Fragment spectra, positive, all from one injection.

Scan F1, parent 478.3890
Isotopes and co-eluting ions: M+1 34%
Peak: 88.112, Intensity: 999 <C5H14N+>
Interpretation: The ion is C29H52NO4+. A better scan would help confirm this. Retention 1295 s. Collision energy 30.

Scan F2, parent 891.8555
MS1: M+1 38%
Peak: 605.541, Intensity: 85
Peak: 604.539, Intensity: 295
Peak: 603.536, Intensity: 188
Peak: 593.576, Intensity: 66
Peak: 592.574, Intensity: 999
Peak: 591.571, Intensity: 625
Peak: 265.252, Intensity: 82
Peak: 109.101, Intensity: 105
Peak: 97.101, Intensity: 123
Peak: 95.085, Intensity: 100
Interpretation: The ion is C57H112NO5+. The selected precursor is its M+1 isotope peak. Retention 1295 s. Collision energy 30.

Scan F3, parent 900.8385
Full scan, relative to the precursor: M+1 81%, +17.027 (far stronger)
Peak: 615.533, Intensity: 999 <C40H71O4+>
Peak: 176.835, Intensity: 422
Peak: 118.028, Intensity: 475
Peak: 95.085, Intensity: 598 <C7H11+>
Interpretation: Tentative composition C58H110NO5+. Class: Glycerolipids. A better scan would help confirm this. Retention 1295 s. Collision energy 30.

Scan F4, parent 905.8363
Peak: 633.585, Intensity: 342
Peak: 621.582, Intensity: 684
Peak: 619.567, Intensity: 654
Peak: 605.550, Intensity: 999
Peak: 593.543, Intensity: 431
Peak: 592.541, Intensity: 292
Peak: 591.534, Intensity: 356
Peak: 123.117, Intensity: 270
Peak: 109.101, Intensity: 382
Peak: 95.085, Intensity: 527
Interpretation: Tentative composition C57H110NO6+. The spectrum may be mixed. Retention 1295 s. Collision energy 30.

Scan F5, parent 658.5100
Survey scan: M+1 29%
Peak: 448.946, Intensity: 101
Peak: 446.537, Intensity: 109
Peak: 317.050, Intensity: 93
Peak: 274.233, Intensity: 91
Peak: 177.112, Intensity: 206 <C8H17O4+>
Peak: 133.086, Intensity: 957 <C6H13O3+>
Peak: 97.997, Intensity: 86
Peak: 89.059, Intensity: 999 <C4H9O2+>
Interpretation: Ion C33H72NO11+, likely [M+NH4]+ of C33H68O11; structure open. Class: Organooxygen compounds. Retention 1296 s. Collision energy 30.
Ranked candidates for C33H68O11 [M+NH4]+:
C13-Alcohol-10-ethoxylate, CCCCCCCCCCCCCOCCOCCOCCOCCOCCOCCOCCOCCOCCOCCO (0.23)
CCCCCCCCCCCC(C)OCCOCCOCCOCCOCCOCCOCCOCCOCCOCCO (0.20)
CC(C)CCCCCCCCCCOCCOCCOCCOCCOCCOCCOCCOCCOCCOCCO (0.05)
not listed (0.52)

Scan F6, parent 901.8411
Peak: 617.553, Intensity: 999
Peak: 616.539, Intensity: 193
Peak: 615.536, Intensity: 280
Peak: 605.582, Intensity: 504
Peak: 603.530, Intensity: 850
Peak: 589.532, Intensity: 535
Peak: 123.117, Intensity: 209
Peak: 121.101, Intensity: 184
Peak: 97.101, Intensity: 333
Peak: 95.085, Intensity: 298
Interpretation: Tentative composition C58H110NO5+. The selected precursor is its M+1 isotope peak. Retention 1296 s. Collision energy 30.

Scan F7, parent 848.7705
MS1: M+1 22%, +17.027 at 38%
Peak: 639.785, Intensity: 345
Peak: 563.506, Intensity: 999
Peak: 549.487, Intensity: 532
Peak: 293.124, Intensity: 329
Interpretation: Tentative composition C53H102NO6+. Retention 1296 s. Collision energy 30.

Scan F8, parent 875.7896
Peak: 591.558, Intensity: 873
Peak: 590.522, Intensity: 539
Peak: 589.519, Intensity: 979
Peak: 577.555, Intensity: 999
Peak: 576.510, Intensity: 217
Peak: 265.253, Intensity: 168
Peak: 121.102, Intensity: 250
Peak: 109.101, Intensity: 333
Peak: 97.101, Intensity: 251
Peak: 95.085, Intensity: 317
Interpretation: Tentative composition C55H104NO6+. The selected precursor is its M+1 isotope peak. The spectrum may be mixed. Retention 1296 s. Collision energy 30.

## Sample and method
Acquired on: Thermo Orbitrap ID-X Tribrid
Run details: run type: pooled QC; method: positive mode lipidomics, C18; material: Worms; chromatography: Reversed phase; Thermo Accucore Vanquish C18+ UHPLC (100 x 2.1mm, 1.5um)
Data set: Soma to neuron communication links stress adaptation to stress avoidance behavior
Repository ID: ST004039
